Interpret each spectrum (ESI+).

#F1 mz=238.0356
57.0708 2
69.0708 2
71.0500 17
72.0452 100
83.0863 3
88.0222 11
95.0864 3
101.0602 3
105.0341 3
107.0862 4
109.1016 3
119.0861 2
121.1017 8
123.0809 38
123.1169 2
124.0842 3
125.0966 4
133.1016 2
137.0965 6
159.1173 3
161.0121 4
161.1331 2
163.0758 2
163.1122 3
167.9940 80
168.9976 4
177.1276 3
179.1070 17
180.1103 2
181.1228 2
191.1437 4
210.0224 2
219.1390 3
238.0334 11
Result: Likely formula C11H11NOS2 ([M+H]+, ion C11H12NOS2+). Class: Benzothiazoles. tR 1203 s.
Peak assignments: 167.9940 = C7H6NS2+ (C4H6O lost) | 107.0862 = C8H11+ (C3HNOS2 lost) | 88.0222 = C3H6NS+ (C8H6OS lost) | 72.0452 = C3H6NO+ (C8H6S2 lost) | 71.0500 = C4H7O+ (C7H5NS2 lost)

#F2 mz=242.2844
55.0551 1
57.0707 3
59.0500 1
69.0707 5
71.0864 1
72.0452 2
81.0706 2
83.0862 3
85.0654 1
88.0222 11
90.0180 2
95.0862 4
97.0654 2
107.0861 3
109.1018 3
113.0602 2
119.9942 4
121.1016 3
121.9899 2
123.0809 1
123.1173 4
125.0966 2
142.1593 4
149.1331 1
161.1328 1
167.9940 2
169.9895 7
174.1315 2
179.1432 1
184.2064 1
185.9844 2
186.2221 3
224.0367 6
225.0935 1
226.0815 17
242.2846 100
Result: Ion formula probably C16H36N+. tR 1203 s.

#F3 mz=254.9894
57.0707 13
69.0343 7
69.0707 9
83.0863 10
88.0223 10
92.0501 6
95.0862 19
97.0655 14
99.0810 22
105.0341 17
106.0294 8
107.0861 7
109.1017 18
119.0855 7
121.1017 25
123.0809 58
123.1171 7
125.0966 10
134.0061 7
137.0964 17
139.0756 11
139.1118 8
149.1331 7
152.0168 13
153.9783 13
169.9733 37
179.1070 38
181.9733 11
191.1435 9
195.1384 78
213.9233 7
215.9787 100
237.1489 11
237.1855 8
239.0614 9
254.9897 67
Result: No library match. Formula: undetermined. Low-mass fragments fit 69.0343 C4H5O+. tR 1203 s.

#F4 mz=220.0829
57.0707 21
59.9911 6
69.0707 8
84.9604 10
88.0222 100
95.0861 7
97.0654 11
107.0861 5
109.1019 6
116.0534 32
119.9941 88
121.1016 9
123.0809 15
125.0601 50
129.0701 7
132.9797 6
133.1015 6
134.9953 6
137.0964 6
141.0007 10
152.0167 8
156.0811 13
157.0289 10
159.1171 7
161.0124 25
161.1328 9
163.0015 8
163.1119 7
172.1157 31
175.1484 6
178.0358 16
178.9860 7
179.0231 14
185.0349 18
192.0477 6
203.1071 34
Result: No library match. Formula: undetermined. Mass differences fit C3H6 to 178.0358. Low-mass fragments fit 156.0811 C11H10N+, 129.0701 C10H9+, 57.0707 C4H9+. tR 1203 s.

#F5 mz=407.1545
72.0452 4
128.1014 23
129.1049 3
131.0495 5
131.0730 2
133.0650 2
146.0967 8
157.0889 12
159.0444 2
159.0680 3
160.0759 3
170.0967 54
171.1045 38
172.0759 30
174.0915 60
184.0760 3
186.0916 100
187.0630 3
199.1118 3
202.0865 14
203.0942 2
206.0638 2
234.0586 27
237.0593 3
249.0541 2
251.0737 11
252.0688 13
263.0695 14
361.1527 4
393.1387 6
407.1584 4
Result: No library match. Ranked ion formulas (unconfirmed): C22H23N4O2S+ (score 0.48, explains 89%). Low-mass fragments fit 146.0967 C10H12N+. tR 1203 s.

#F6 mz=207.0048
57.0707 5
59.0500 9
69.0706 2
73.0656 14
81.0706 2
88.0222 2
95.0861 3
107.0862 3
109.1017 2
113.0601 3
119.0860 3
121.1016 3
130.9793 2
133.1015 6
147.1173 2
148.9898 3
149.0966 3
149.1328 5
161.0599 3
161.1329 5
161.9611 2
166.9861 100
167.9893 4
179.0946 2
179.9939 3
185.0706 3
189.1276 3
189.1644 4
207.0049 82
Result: Ion formula probably C9H7N2S2+. tR 1203 s.
Peak assignments: 207.0049 = C9H7N2S2+ (precursor) | 166.9861 = C7H5NS2+•

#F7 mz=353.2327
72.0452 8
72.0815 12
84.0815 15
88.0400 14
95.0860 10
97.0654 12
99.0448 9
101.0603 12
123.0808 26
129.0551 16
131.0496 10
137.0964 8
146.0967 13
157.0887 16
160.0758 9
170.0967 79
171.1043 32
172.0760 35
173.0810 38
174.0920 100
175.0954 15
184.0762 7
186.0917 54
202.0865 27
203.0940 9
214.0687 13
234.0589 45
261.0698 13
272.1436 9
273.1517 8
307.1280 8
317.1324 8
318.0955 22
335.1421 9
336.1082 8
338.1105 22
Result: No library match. Formula: undetermined. Low-mass fragments fit 146.0967 C10H12N+, 129.0551 C6H9O3+, 123.0808 C8H11O+, 101.0603 C5H9O2+, 99.0448 C5H7O2+, 97.0654 C6H9O+, 95.0860 C7H11+, 88.0400 C3H6NO2+, 84.0815 C5H10N+, 72.0815 C4H10N+, 72.0452 C3H6NO+. Possible markers: 84.0815 (lysine or pipecolate immonium). tR 1203 s.

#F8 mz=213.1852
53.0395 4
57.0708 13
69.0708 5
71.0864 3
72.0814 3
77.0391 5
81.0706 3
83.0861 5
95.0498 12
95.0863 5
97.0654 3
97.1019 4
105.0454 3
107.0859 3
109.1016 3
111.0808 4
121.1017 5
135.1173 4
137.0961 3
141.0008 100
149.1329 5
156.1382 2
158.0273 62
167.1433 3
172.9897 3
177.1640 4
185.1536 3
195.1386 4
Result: Likely formula C13H24O2 ([M+H]+, ion C13H25O2+). Much of the strong signal is not assigned to this ion. tR 1204 s.

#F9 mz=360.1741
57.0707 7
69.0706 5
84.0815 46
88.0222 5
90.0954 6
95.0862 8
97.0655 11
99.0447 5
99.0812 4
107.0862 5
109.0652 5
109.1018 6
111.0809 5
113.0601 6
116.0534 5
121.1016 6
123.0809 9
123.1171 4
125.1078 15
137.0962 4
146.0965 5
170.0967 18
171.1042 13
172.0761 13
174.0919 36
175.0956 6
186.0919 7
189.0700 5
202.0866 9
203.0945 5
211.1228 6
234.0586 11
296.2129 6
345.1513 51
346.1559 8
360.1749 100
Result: Ion formula probably C19H26N3O2S+. This ion alone may not settle the call. tR 1204 s.
Peak assignments: 360.1749 = C19H26N3O2S+ (precursor) | 345.1513 = C18H23N3O2S+• | 296.2129 = C19H26N3+ (O2S lost) | 234.0586 = C12H12NO2S+ (C7H14N2 lost) | 202.0866 = C12H12NO2+ (C7H14N2S lost) | 186.0919 = C12H12NO+ (C7H14N2OS lost) | 172.0761 = C11H10NO+ (C8H16N2OS lost) | 146.0965 = C10H12N+ | 137.0962 = C9H13O+ | 125.1078 = C7H13N2+ | 123.1171 = C9H15+ | 123.0809 = C8H11O+ | 121.1016 = C9H13+ | 116.0534 = C5H10NS+ | 113.0601 = C6H9O2+ | 111.0809 = C7H11O+ | 109.1018 = C8H13+ | 109.0652 = C7H9O+ | 107.0862 = C8H11+ | 99.0812 = C6H11O+ | 99.0447 = C5H7O2+ | 97.0655 = C6H9O+ | 95.0862 = C7H11+ | 88.0222 = C3H6NS+ | 84.0815 = C5H10N+ | 69.0706 = C5H9+ | 57.0707 = C4H9+

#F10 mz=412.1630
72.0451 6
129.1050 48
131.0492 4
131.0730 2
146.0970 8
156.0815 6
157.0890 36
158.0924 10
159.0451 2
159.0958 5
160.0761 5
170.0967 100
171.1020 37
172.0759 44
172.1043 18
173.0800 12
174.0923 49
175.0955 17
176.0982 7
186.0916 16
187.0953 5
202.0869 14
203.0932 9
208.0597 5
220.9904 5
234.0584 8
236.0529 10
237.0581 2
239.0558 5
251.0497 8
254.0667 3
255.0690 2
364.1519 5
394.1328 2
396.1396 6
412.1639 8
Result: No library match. Formula: undetermined. Low-mass fragments fit 156.0815 C11H10N+, 146.0970 C10H12N+, 72.0451 C3H6NO+. tR 1205 s.

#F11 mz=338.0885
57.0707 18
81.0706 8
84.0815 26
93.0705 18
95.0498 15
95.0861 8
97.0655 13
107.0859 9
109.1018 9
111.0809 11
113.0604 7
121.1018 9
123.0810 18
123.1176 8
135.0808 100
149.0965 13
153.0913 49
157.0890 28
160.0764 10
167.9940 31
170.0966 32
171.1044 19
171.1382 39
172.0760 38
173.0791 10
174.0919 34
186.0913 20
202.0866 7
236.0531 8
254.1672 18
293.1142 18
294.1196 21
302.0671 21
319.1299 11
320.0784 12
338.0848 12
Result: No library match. Ranked ion formulas (unconfirmed): C16H20NO3S2+ (score 0.13, explains 79%). Mass differences fit H2O to 320.0784. Low-mass fragments fit 123.1176 C9H15+, 123.0810 C8H11O+, 121.1018 C9H13+, 113.0604 C6H9O2+, 111.0809 C7H11O+, 109.1018 C8H13+, 107.0859 C8H11+, 97.0655 C6H9O+, 95.0861 C7H11+, 95.0498 C6H7O+, 93.0705 C7H9+, 84.0815 C5H10N+, 81.0706 C6H9+, 57.0707 C4H9+. Possible markers: 84.0815 (lysine or pipecolate immonium). tR 1205 s.

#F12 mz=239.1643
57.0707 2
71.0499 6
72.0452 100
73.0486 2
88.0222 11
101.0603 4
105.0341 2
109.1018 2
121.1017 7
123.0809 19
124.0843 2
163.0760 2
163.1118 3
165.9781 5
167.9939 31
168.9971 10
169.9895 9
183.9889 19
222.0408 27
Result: Likely formula C14H22O3 ([M+H]+, ion C14H23O3+). Much of the strong signal is not assigned to this ion. tR 1205 s.

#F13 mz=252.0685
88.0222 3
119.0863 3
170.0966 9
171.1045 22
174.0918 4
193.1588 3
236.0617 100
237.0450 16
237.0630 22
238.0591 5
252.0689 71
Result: Likely formula C12H13NO3S ([M+H]+, ion C12H14NO3S+). tR 1205 s.

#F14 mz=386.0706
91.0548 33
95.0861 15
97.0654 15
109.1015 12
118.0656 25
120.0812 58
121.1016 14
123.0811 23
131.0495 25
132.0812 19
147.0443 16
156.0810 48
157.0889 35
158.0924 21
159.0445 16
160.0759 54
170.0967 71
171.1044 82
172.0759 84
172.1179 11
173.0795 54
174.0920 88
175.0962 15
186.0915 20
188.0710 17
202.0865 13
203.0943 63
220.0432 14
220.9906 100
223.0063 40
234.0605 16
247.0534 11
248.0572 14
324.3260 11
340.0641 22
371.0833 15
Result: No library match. Ranked ion formulas (unconfirmed): C19H16NO6S+ (score 0.36, explains 88%). Low-mass fragments fit 156.0810 C11H10N+, 132.0812 C9H10N+, 123.0811 C8H11O+, 121.1016 C9H13+, 120.0812 C8H10N+, 118.0656 C8H8N+, 109.1015 C8H13+, 97.0654 C6H9O+, 95.0861 C7H11+, 91.0548 C7H7+. Possible markers: 120.0812 (phenylalanine immonium), 91.0548 (benzyl or tropylium). tR 1205 s.

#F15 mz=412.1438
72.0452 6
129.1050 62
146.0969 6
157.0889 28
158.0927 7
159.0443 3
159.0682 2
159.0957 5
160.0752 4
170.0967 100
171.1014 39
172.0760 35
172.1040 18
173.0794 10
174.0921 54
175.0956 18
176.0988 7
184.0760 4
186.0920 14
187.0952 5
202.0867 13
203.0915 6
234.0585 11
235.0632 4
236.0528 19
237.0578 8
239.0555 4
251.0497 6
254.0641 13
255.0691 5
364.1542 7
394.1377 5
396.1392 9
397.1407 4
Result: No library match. Formula: undetermined. Low-mass fragments fit 146.0969 C10H12N+, 72.0452 C3H6NO+. tR 1205 s.

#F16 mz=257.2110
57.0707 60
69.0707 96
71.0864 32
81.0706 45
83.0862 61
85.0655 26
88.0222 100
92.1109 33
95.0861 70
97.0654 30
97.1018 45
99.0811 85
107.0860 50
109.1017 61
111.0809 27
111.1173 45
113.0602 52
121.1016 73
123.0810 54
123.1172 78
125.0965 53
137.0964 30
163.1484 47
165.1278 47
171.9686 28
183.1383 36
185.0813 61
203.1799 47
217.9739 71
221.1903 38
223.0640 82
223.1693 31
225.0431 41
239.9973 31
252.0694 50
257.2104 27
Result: Ion formula probably C15H29O3+. tR 1206 s.
Peak assignments: 257.2104 = C15H29O3+ (precursor) | 221.1903 = C15H25O+ (2 H2O lost) | 203.1799 = C15H23+ (3 H2O lost) | 183.1383 = C11H19O2+ (C4H10O lost) | 163.1484 = C12H19+ (C3H10O3 lost) | 137.0964 = C9H13O+ (C6H16O2 lost) | 125.0965 = C8H13O+ (C7H16O2 lost) | 123.1172 = C9H15+ (C6H14O3 lost) | 123.0810 = C8H11O+ (C7H18O2 lost) | 121.1016 = C9H13+ (C6H16O3 lost) | 113.0602 = C6H9O2+ (C9H20O lost) | 111.1173 = C8H15+ (C7H14O3 lost) | 111.0809 = C7H11O+ (C8H18O2 lost) | 109.1017 = C8H13+ (C7H16O3 lost) | 107.0860 = C8H11+ (C7H18O3 lost) | 99.0811 = C6H11O+ (C9H18O2 lost) | 97.1018 = C7H13+ (C8H16O3 lost) | 97.0654 = C6H9O+ (C9H20O2 lost) | 95.0861 = C7H11+ (C8H18O3 lost) | 85.0655 = C5H9O+ (C10H20O2 lost) | 83.0862 = C6H11+ (C9H18O3 lost) | 81.0706 = C6H9+ (C9H20O3 lost) | 71.0864 = C5H11+ (C10H18O3 lost) | 69.0707 = C5H9+ (C10H20O3 lost) | 57.0707 = C4H9+

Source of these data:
Source given for the study: environmental samples
Study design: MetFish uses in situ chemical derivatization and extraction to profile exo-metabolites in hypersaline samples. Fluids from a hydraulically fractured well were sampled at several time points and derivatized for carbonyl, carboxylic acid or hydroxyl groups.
Method: amino acid targeted analysis
Material: fracking fluid
Project: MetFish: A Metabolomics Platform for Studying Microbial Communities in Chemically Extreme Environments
